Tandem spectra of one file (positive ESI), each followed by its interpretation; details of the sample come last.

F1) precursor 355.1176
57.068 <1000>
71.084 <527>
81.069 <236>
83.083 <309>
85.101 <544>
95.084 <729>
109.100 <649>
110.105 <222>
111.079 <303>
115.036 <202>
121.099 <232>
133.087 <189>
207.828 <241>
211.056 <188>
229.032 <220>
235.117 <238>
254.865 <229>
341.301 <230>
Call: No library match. No confident formula. Fragments with one fitting formula: 85.101 C6H13+, 71.084 C5H11+. Elutes at 3.5 min.

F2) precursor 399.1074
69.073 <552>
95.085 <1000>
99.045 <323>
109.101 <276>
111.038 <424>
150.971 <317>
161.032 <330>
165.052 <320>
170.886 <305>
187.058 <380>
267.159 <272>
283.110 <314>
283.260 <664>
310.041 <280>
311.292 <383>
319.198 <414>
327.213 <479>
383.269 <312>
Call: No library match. No confident formula. Fragments with one fitting formula: 109.101 C8H13+, 95.085 C7H11+. Elutes at 3.2 min.

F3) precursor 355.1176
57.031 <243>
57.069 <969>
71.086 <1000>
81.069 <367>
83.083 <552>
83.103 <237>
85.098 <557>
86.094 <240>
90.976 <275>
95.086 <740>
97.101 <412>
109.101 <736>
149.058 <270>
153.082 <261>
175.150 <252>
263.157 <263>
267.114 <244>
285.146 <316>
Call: Ion formula probably C20H19O6+. Much of the strong signal is not assigned to this ion. Elutes at 3.0 min.

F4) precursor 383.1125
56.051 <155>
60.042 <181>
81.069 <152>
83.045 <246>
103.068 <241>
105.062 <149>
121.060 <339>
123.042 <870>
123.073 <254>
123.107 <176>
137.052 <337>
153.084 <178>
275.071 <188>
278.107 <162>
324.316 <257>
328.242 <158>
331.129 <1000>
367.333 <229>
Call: Ion formula probably C21H19O7+. Much of the strong signal is not assigned to this ion. Elutes at 3.6 min.

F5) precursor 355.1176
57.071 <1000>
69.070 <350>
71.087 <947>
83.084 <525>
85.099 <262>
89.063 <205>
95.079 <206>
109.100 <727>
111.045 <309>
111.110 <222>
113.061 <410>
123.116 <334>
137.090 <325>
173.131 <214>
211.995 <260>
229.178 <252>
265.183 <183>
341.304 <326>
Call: Ion formula probably C20H19O6+. Much of the strong signal is not assigned to this ion. Elutes at 3.1 min.

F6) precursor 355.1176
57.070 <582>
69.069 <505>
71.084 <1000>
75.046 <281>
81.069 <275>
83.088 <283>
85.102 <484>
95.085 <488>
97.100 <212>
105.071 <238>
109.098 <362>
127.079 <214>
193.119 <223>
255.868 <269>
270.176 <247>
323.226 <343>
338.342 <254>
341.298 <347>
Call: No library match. No confident formula. Fragments with one fitting formula: 97.100 C7H13+, 95.085 C7H11+, 85.102 C6H13+, 81.069 C6H9+, 57.070 C4H9+. Elutes at 3.2 min.

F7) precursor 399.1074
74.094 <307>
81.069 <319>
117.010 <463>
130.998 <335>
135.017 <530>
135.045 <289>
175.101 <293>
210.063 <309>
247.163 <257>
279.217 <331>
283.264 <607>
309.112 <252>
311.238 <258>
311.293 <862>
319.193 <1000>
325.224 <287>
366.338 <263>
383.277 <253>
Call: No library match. No confident formula. Elutes at 3.6 min.

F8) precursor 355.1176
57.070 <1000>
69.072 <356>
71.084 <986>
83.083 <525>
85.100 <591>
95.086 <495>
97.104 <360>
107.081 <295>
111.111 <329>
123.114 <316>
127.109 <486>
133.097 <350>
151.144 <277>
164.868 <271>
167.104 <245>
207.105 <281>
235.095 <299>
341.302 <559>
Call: Ion formula probably C20H19O6+. Much of the strong signal is not assigned to this ion. Elutes at 3.6 min.

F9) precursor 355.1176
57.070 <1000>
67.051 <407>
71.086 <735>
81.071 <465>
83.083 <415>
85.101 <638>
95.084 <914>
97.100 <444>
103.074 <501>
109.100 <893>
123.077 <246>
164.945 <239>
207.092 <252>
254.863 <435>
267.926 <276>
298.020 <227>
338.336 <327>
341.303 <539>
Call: Ion formula probably C20H19O6+. Much of the strong signal is not assigned to this ion. Elutes at 3.4 min.

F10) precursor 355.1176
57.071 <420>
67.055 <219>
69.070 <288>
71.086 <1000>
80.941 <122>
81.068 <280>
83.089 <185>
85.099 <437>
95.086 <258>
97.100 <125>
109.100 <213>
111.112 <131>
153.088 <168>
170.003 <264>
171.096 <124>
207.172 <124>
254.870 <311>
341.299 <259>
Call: Ion formula probably C20H19O6+. Much of the strong signal is not assigned to this ion. Elutes at 3.4 min.

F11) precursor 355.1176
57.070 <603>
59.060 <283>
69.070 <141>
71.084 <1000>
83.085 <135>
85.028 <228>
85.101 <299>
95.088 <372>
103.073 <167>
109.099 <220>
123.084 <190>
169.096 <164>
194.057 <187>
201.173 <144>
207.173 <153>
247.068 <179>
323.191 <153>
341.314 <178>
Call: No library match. No confident formula. Fragments with one fitting formula: 85.101 C6H13+, 85.028 C4H5O2+, 83.085 C6H11+, 71.084 C5H11+, 69.070 C5H9+, 59.060 C2H7N2+, 57.070 C4H9+. Elutes at 3.1 min.

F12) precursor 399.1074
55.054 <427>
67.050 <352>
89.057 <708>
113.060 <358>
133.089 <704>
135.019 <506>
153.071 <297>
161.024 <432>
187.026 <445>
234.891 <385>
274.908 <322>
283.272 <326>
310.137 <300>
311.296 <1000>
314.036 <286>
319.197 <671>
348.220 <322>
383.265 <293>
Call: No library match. No confident formula. Fragments with one fitting formula: 113.060 C6H9O2+, 55.054 C4H7+. Elutes at 3.4 min.

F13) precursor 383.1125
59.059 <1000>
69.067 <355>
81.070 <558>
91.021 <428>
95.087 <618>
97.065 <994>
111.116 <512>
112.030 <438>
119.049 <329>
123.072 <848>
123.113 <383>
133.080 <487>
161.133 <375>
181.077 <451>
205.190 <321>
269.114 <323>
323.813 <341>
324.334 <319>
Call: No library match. No confident formula. Fragments with one fitting formula: 161.133 C12H17+, 111.116 C8H15+, 97.065 C6H9O+, 81.070 C6H9+, 59.059 C2H7N2+. Elutes at 3.2 min.

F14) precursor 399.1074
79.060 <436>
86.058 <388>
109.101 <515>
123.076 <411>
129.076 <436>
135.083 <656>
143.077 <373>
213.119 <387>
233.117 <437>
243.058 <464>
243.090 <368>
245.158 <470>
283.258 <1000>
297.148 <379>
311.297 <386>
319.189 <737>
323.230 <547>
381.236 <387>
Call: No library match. No confident formula. Fragments with one fitting formula: 109.101 C8H13+. Elutes at 3.7 min.

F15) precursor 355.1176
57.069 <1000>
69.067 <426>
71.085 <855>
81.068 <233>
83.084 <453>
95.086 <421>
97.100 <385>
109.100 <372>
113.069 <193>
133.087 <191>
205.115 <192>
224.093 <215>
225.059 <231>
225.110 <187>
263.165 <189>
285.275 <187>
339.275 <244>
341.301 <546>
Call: Ion formula probably C20H19O6+. Much of the strong signal is not assigned to this ion. Elutes at 3.3 min.

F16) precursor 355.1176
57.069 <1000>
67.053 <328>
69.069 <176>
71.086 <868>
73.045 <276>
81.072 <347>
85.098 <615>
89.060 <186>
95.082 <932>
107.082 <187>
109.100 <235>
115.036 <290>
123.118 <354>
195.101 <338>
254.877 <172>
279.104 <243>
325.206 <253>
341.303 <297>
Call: Ion formula probably C20H19O6+. Much of the strong signal is not assigned to this ion. Elutes at 3.6 min.

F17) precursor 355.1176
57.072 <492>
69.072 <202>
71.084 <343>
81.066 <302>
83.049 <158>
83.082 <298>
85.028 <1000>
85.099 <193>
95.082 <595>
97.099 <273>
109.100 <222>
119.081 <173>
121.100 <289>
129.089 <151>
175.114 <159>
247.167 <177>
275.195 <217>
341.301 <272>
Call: Ion formula probably C20H19O6+. Much of the strong signal is not assigned to this ion. Elutes at 3.8 min.

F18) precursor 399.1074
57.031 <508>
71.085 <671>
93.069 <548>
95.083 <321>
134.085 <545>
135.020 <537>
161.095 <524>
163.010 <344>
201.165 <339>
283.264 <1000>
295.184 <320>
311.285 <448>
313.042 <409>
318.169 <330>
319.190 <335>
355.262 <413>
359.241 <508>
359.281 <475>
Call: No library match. No confident formula. Fragments with one fitting formula: 93.069 C7H9+, 71.085 C5H11+. Elutes at 3.5 min.

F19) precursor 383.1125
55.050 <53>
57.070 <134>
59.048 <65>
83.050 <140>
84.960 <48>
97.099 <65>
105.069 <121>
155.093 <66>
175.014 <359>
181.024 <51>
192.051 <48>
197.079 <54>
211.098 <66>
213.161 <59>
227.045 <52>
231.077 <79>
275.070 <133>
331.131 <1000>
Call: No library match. No confident formula. Fragments with one fitting formula: 105.069 C8H9+, 57.070 C4H9+. Elutes at 3.3 min.

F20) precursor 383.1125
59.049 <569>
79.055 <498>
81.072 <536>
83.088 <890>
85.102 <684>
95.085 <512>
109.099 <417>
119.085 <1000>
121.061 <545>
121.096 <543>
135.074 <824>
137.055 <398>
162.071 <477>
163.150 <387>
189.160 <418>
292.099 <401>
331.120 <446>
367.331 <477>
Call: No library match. No confident formula. Fragments with one fitting formula: 119.085 C9H11+, 95.085 C7H11+, 85.102 C6H13+, 59.049 C3H7O+. Elutes at 3.8 min.

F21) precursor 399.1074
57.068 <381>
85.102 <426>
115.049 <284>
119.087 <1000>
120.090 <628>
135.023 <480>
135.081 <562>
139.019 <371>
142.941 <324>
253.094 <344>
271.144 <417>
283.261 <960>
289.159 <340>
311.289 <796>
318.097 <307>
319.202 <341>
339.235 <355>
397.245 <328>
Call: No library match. No confident formula. Fragments with one fitting formula: 135.081 C9H11O+, 115.049 C4H7N2O2+. Elutes at 3.8 min.

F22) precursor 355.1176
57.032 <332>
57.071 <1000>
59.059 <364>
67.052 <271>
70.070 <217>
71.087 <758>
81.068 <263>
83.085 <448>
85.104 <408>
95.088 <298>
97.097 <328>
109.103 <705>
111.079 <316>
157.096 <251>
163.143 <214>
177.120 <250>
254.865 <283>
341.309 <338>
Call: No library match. No confident formula. Fragments with one fitting formula: 163.143 C7H19N2O2+, 83.085 C6H11+, 59.059 C2H7N2+, 57.071 C4H9+. Elutes at 3.3 min.

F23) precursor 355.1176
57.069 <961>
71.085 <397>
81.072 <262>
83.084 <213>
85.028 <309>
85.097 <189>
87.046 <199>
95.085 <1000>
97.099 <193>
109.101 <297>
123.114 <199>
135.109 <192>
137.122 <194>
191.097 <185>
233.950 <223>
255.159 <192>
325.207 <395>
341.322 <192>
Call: Ion formula probably C20H19O6+. Much of the strong signal is not assigned to this ion. Elutes at 3.7 min.

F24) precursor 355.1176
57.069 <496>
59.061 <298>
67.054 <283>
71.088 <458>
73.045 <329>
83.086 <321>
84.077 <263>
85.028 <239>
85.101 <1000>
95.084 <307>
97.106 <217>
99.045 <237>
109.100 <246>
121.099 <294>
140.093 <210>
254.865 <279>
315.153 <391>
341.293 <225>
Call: Ion formula probably C20H19O6+. Much of the strong signal is not assigned to this ion. Elutes at 3.7 min.

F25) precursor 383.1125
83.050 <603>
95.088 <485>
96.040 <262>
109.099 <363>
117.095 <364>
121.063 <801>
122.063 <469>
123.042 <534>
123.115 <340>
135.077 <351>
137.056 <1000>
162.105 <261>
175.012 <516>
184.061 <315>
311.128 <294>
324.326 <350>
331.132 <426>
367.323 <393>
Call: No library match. No confident formula. Elutes at 3.6 min.

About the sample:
Organism: Homo sapiens
MS platform: 6520 Quadrupole Time-of-Flight LC/MS
Preparation in this study: Curcumin incubated with human liver microsomes in vitro; analysed by LC-QTOF MS on an Agilent 6520.
Study design: In vitro metabolism of curcumin by human liver microsomes, analysed by LC-MS to detect curcumin metabolites.
This injection: material: human liver microsomes; treatment: curcumin; setting: in vitro incubation
Study: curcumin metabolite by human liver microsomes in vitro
Tags: curcumin, metabolite
Repository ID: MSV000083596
